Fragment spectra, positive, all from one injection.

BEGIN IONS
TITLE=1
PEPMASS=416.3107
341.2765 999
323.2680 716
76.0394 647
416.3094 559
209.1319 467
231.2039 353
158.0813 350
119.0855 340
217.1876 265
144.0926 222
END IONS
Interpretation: By mass alone: 158.0813 C7H12NO3+, 119.0855 C9H11+, 76.0394 C2H6NO2+.

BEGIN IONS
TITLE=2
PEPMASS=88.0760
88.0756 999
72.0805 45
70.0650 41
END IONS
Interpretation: Ion C4H10NO+, likely [M+H]+ of C4H9NO; structure open.

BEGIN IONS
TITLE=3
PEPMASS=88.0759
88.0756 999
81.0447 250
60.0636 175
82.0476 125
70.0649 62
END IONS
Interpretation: Ion C4H10NO+, likely [M+H]+ of C4H9NO; structure open.

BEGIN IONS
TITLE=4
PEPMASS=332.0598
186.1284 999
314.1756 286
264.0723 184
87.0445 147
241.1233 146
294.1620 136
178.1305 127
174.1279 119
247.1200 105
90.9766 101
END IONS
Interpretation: By mass alone: 87.0445 C4H7O2+.

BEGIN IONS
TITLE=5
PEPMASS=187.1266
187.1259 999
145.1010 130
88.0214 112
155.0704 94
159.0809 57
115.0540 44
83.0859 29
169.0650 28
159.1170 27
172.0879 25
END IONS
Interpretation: Ion formula probably C9H19N2S+. The call may need more than this one scan.

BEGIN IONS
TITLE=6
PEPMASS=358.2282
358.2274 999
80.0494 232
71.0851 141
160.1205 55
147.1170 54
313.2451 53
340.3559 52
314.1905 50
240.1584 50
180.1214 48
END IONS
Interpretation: By mass alone: 147.1170 C11H15+, 80.0494 C5H6N+, 71.0851 C5H11+.

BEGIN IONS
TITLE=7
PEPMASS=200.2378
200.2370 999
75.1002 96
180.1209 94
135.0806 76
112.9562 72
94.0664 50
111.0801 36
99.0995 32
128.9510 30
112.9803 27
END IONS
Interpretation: Ion formula probably C13H30N+.

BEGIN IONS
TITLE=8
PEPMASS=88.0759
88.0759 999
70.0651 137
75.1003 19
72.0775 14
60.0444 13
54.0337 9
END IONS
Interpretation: Ion C4H10NO+, likely [M+H]+ of C4H9NO; structure open. (p = 0.88).
Structure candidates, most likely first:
  1-aminocyclobutan-1-ol, NC1(O)CCC1 as [M+H]+ (14%)
  Diethanolamine, OCCNCCO as [M+H-H2O]+ (9%)
  3-aminobut-3-en-2-ol, C=C(N)C(C)O as [M+H]+ (6%)
  2-(1-Aziridinyl)ethanol, OCCN1CC1 as [M+H]+ (3%)
  none of these (68%)
Assigned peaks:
  88.0759 C4H10NO+ precursor
  70.0651 C4H8N+ loss of H2O
  60.0444 C2H6NO+ loss of C2H4
  54.0337 C3H4N+ loss of CH6O

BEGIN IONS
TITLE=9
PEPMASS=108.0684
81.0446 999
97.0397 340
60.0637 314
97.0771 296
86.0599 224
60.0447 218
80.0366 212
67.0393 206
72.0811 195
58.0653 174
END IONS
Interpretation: Neutral losses: C2H4 to 80.0366, CH4S to 60.0637. By mass alone: 81.0446 C4H5N2+.

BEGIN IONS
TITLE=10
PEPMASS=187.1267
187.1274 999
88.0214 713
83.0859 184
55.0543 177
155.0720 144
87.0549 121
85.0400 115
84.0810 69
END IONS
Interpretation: Likely 3-cyclohexyl-1,1-dimethylthiourea, CN(C)C(=S)NC1CCCCC1 (C9H18N2S, [M+H]+). (p = 0.74).
Structure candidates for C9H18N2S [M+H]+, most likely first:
  3-cyclohexyl-1,1-dimethylthiourea, CN(C)C(=S)NC1CCCCC1 (74%)
  none of these (26%)
Assigned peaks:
  187.1274 C9H19N2S+ precursor
  88.0214 C3H6NS+ loss of C6H13N
  84.0810 C5H10N+
  83.0859 C6H11+
  55.0543 C4H7+

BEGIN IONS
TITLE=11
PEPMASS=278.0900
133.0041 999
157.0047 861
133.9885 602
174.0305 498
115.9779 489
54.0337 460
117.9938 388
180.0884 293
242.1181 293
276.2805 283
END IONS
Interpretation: By mass alone: 54.0337 C3H4N+.

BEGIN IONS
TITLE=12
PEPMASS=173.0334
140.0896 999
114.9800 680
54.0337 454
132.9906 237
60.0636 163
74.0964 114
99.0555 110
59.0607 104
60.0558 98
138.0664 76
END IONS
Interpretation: By mass alone: 99.0555 C4H7N2O+, 59.0607 C2H7N2+, 54.0337 C3H4N+.

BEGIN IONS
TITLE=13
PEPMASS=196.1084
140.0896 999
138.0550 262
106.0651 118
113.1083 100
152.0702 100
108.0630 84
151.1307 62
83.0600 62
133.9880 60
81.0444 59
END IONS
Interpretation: By mass alone: 138.0550 C7H8NO2+, 106.0651 C7H8N+, 83.0600 C4H7N2+, 81.0444 C4H5N2+.

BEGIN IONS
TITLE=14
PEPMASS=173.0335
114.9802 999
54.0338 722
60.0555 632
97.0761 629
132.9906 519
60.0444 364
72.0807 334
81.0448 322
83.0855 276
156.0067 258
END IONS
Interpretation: Neutral losses: NH3 to 156.0067. By mass alone: 81.0448 C4H5N2+, 60.0444 C2H6NO+, 54.0338 C3H4N+.

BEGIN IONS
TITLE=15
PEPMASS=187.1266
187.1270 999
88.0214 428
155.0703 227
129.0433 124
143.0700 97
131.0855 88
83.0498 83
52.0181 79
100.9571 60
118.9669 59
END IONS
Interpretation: No annotation.

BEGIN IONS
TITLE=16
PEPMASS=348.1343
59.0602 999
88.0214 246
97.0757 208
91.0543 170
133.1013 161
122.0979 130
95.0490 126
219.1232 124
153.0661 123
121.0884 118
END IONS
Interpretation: By mass alone: 153.0661 C7H9N2O2+, 133.1013 C10H13+, 97.0757 C5H9N2+, 95.0490 C6H7O+, 91.0543 C7H7+, 59.0602 C2H7N2+. Commonly read as 91.0543 (benzyl or tropylium), though other structures fit. Tentative formulas, best first: C20H18N3O3+ (73% of fragment height); C12H22N5O5S+ (85% of fragment height).

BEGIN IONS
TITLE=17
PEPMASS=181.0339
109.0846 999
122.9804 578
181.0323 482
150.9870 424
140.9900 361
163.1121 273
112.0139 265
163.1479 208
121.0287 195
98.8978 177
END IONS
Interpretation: Unassigned.

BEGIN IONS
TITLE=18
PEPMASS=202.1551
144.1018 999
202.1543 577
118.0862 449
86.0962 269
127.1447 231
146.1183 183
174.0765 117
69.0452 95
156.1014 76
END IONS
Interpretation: Ion formula probably C9H20N3O2+. (p = 0.86).
Assigned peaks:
  202.1543 C9H20N3O2+ precursor
  156.1014 C8H14NO2+ loss of CH6N2
  146.1183 C7H16NO2+ loss of C2H4N2
  144.1018 C7H14NO2+ loss of C2H6N2
  118.0862 C5H12NO2+ loss of C4H8N2
  86.0962 C5H12N+
  69.0452 C3H5N2+

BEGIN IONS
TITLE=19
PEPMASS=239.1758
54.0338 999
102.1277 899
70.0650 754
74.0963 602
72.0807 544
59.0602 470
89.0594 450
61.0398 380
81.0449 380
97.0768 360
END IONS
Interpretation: Ion formula probably C13H23N2O2+. The call may need more than this one scan. (p = 0.57).
Structure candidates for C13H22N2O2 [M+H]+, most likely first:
  1-(2,2,6,6-tetramethylpiperidin-4-yl)pyrrolidine-2,5-dione, CC1(C)CC(N2C(=O)CCC2=O)CC(C)(C)N1 (23%)
  1-(2,2,6,6-tetramethylpiperidin-4-yl)pyrrolidine-2,4-dione, CC1(C)CC(N2CC(=O)CC2=O)CC(C)(C)N1 (11%)
  3-(2,2,6,6-tetramethylpiperidin-4-yl)pyrrolidine-2,5-dione, CC1(C)CC(C2CC(=O)NC2=O)CC(C)(C)N1 (5%)
  none of these (61%)
Assigned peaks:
  102.1277 C6H16N+
  97.0768 C5H9N2+
  81.0449 C4H5N2+
  74.0963 C4H12N+
  72.0807 C4H10N+
  70.0650 C4H8N+
  59.0602 C2H7N2+
  54.0338 C3H4N+

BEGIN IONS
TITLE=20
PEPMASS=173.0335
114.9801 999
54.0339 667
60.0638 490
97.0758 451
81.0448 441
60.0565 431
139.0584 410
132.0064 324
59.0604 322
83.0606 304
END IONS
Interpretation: By mass alone: 81.0448 C4H5N2+, 59.0604 C2H7N2+, 54.0339 C3H4N+.

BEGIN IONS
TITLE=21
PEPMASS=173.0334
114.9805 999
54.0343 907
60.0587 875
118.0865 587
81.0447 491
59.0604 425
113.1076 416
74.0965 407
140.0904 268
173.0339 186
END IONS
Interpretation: By mass alone: 81.0447 C4H5N2+, 59.0604 C2H7N2+, 54.0343 C3H4N+.

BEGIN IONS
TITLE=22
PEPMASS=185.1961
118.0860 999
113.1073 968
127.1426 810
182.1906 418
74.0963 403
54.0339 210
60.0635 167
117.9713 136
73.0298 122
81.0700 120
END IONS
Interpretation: Unknown.

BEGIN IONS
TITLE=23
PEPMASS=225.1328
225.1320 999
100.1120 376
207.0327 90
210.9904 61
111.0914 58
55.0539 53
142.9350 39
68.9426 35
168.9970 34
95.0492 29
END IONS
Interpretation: By mass alone: 111.0914 C6H11N2+, 100.1120 C6H14N+, 95.0492 C6H7O+.

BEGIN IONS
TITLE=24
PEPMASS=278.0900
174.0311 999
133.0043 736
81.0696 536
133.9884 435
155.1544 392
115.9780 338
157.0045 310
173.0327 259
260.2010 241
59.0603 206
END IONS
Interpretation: By mass alone: 81.0696 C6H9+, 59.0603 C2H7N2+. Tentative formulas, best first: C9H17N3O5P+ (57% of fragment height).

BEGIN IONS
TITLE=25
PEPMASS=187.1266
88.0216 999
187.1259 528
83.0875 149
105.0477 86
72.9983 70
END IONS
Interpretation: Likely 3-cyclohexyl-1,1-dimethylthiourea, CN(C)C(=S)NC1CCCCC1 (C9H18N2S, [M+H]+). (p = 0.75).
Structure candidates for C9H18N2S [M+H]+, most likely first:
  3-cyclohexyl-1,1-dimethylthiourea, CN(C)C(=S)NC1CCCCC1 (75%)
  none of these (25%)
Assigned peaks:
  187.1259 C9H19N2S+ precursor
  105.0477 C3H9N2S+ loss of C6H10
  88.0216 C3H6NS+ loss of C6H13N

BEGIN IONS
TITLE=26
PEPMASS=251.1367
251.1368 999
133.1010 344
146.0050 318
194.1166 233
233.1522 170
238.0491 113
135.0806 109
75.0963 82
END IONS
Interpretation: Unknown.

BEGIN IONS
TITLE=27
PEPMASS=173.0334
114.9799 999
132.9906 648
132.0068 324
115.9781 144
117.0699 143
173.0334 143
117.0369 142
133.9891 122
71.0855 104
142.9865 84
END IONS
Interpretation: No confident match or formula.

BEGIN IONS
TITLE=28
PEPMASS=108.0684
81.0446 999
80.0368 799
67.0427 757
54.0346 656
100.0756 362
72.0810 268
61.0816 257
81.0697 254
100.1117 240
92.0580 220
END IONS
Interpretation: Neutral losses: C2H4 to 80.0368. By mass alone: 81.0446 C4H5N2+.

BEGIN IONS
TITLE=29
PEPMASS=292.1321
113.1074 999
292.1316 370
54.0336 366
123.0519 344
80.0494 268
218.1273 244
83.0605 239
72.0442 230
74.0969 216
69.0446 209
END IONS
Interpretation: By mass alone: 113.1074 C6H13N2+, 83.0605 C4H7N2+, 80.0494 C5H6N+, 74.0969 C4H12N+, 72.0442 C3H6NO+, 69.0446 C3H5N2+, 54.0336 C3H4N+. Tentative formulas, best first: C11H22N3O4S+ (78% of fragment height).

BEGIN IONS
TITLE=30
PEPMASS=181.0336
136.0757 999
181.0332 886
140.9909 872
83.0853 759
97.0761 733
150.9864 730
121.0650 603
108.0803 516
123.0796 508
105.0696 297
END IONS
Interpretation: By mass alone: 121.0650 C8H9O+.

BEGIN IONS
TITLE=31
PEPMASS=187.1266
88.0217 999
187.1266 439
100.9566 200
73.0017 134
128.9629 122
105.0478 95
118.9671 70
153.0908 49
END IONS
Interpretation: Ion formula probably C9H19N2S+. (p = 0.65).
Assigned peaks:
  187.1266 C9H19N2S+ precursor
  105.0478 C3H9N2S+ loss of C6H10
  88.0217 C3H6NS+ loss of C6H13N

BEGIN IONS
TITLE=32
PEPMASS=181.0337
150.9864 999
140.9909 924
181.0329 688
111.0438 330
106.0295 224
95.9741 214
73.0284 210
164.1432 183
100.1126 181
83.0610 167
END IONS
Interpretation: By mass alone: 73.0284 C3H5O2+.

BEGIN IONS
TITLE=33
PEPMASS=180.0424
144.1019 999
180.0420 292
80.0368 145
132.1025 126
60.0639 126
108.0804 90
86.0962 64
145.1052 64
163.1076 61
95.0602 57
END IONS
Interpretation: No confident match or formula.

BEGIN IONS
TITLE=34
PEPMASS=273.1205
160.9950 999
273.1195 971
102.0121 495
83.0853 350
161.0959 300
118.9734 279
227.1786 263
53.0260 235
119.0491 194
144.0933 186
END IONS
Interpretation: By mass alone: 83.0853 C6H11+.
